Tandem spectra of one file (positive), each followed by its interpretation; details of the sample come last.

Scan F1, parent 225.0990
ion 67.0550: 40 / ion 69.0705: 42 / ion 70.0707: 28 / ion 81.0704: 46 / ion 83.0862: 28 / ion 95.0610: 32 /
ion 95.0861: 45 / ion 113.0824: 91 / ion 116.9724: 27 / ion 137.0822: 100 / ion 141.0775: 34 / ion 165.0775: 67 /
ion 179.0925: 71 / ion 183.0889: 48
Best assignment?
Precursor loses C2H2O to 183.0889, C2H4O2 to 165.0775. Ion C9H13N4O3+, likely [M+H]+ of C9H12N4O3; structure open. This scan alone may not settle the call. tR 656 s.

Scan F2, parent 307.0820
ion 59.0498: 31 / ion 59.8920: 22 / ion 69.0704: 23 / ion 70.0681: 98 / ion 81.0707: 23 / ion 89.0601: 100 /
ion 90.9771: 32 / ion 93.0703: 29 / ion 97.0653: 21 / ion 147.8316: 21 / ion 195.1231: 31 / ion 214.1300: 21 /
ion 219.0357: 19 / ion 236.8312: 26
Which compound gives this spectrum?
Fragments with one fitting formula: 93.0703 C7H9+, 89.0601 C4H9O2+, 59.0498 C3H7O+. Possible markers: 89.0601 (polyethylene glycol unit). No confident formula. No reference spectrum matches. tR 664 s.

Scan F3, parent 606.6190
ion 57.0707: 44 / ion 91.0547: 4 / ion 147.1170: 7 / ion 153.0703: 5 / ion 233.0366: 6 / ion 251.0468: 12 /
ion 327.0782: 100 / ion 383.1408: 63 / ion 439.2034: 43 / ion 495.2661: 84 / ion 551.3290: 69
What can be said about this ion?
Fragments with one fitting formula: 147.1170 C11H15+, 57.0707 C4H9+. No confident formula. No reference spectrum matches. tR 676 s.

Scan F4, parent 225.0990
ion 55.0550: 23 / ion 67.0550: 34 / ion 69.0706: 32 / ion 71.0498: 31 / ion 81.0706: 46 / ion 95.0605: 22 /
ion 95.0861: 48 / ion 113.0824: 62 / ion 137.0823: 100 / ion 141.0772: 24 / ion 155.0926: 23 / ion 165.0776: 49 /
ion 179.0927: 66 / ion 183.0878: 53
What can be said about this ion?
Precursor loses C2H2O to 183.0878, CH2O2 to 179.0927, C2H4O2 to 165.0776. Ion C9H13N4O3+, likely [M+H]+ of C9H12N4O3; structure open. This scan alone may not settle the call. tR 677 s.

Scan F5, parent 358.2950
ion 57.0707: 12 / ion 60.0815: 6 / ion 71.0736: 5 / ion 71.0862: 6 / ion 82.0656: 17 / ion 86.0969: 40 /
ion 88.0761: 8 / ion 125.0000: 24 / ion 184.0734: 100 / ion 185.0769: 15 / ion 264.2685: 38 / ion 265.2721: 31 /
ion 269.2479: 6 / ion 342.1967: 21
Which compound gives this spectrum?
Fragments with one fitting formula: 86.0969 C5H12N+, 82.0656 C5H8N+, 57.0707 C4H9+. No confident formula. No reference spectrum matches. tR 727 s.

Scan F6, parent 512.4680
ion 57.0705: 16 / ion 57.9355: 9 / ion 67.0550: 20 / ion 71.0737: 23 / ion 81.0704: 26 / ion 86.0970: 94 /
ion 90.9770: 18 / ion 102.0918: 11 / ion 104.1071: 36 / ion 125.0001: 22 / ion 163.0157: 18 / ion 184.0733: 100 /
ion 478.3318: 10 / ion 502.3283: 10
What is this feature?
Fragments with one fitting formula: 104.1071 C5H14NO+, 86.0970 C5H12N+, 81.0704 C6H9+. Possible markers: 104.1071 (choline). No confident formula. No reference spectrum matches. tR 727 s.

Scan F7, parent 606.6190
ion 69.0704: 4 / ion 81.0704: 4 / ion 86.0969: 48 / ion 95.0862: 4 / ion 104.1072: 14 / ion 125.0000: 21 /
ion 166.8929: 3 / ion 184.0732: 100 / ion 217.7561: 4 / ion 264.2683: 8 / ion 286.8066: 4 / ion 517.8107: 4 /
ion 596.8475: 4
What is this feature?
Fragments with one fitting formula: 104.1072 C5H14NO+, 86.0969 C5H12N+. No confident formula. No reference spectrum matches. tR 727 s.

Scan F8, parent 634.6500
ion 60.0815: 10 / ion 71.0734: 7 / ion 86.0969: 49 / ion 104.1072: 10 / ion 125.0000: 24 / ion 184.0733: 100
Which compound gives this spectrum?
Likely inorganic or metal-containing ion. This scan alone may not settle the call. tR 727 s.

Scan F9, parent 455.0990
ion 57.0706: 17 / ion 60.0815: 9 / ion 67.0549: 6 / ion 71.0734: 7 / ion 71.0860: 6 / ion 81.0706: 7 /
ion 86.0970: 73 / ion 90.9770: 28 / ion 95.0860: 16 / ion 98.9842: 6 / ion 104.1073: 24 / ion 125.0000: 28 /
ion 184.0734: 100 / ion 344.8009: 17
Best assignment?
Likely inorganic or metal-containing ion. This scan alone may not settle the call. tR 727 s.

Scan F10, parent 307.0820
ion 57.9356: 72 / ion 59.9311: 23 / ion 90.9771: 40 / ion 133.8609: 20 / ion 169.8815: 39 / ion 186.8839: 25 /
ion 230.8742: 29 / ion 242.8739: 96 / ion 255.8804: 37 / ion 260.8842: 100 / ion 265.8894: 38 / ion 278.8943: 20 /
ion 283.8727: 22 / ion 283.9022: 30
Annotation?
Ion formula probably C16H11N4O3+. The call may need more than this one scan. Much of the strong signal is not assigned to this ion. tR 728 s.

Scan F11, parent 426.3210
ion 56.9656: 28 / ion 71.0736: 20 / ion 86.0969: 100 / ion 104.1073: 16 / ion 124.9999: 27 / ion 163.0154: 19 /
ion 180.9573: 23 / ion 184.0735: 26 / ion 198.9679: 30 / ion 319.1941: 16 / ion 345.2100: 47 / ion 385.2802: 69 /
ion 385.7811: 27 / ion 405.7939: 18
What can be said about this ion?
Fragments with one fitting formula: 104.1073 C5H14NO+, 86.0969 C5H12N+. Possible markers: 104.1073 (choline). No confident formula. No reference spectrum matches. tR 729 s.

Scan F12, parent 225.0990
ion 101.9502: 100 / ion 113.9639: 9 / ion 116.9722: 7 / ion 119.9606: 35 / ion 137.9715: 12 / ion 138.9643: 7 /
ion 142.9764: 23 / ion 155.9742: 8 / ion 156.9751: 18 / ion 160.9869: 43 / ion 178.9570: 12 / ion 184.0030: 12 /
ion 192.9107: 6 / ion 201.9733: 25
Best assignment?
Likely inorganic or metal-containing ion. tR 736 s.

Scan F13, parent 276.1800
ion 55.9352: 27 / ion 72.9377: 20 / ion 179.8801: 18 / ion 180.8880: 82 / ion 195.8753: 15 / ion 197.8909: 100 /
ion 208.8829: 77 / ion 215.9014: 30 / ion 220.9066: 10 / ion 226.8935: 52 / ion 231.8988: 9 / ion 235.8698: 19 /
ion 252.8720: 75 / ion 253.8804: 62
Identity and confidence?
Likely inorganic or metal-containing ion. tR 748 s.

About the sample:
Source: Papio
MS platform: Q Exactive
Preparation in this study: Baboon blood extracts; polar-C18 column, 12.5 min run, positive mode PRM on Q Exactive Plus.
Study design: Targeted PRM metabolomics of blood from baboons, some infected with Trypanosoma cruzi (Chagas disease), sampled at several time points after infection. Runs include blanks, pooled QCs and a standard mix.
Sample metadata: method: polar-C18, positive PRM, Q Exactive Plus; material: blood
Data set: Massive UTEP BB Pos PRM 04192019
